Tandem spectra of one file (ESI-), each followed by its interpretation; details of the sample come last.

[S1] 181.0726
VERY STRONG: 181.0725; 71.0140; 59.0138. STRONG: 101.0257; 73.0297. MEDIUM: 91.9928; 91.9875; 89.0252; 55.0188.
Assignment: By mass alone: 73.0297 C3H5O2-, 59.0138 C2H3O2-. RT 535 s. CE 53.

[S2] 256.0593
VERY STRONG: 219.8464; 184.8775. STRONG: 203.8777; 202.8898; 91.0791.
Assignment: Likely inorganic or metal-containing ion. This scan alone may not settle the call. Estimated probability 0.78. RT 544 s. CE 53.

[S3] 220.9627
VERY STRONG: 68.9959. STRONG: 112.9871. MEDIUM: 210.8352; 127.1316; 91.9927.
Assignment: Ion formula probably C3H2ClF6O2-. The selected precursor is its M+2 isotope peak. Estimated probability 0.53. RT 565 s. CE 53.

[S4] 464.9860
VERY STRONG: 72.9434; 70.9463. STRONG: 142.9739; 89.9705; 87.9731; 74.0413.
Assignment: Likely inorganic or metal-containing ion. Estimated probability 0.65. RT 567 s. CE 53.

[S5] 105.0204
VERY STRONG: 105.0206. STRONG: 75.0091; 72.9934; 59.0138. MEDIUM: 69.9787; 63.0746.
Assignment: Precursor loses CH2O to 75.0091, CH4O to 72.9934. By mass alone: 75.0091 C2H3O3-, 72.9934 C2HO3-, 59.0138 C2H3O2-. RT 568 s. CE 53.

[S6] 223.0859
VERY STRONG: 187.1097 [C8H15N2O3- loss of HCl]. STRONG: 143.1207. MEDIUM: 130.0895; 91.9905 [C2H3ClNO-].
Assignment: Tentatively Gly-Ile, CCC(C)C(NC(=O)CN)C(=O)O or a related isomer (C8H16N2O3, [M+Cl]-). Class: Carboxylic acids and derivatives. Estimated probability 0.61. RT 571 s. CE 53.
Possible structures for C8H16N2O3 [M+Cl]- (probability): 0.37 Gly-Ile, CCC(C)C(NC(=O)CN)C(=O)O | 0.21 Gly-Leu, CC(C)CC(NC(=O)CN)C(=O)O | 0.42 something else

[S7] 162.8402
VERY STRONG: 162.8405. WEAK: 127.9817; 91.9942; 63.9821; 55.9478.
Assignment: Likely inorganic or metal-containing ion. Estimated probability 0.65. RT 580 s. CE 53.

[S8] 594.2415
VERY STRONG: 512.2695 [C26H42NO7S- loss of H2O3S]; 79.9577. STRONG: 80.9656 [HO3S-]. MEDIUM: 594.2417 [precursor]; 514.2840 [C26H44NO7S- loss of SO3]; 124.0087; 106.9821; 91.9937. WEAK: 530.4293; 91.9886; 56.9211; 56.0349.
Assignment: Ion formula probably C26H44NO10S2-. Class: Steroids and steroid derivatives. Estimated probability 0.64. RT 587 s. CE 53.

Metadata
Organism or sample type: Mus musculus
Acquired on: Thermo Q Exactive Orbitrap
Material: duodenum intestinal content
Time: 4 h after injection
Treatment: vehicle (saline)
Run details: chromatography: HILIC; Merck SeQuant ZIC-HILIC (150 x 2.1 mm, 5 µm); treatment group: Vehicle; sample source: Intestinal content
Title: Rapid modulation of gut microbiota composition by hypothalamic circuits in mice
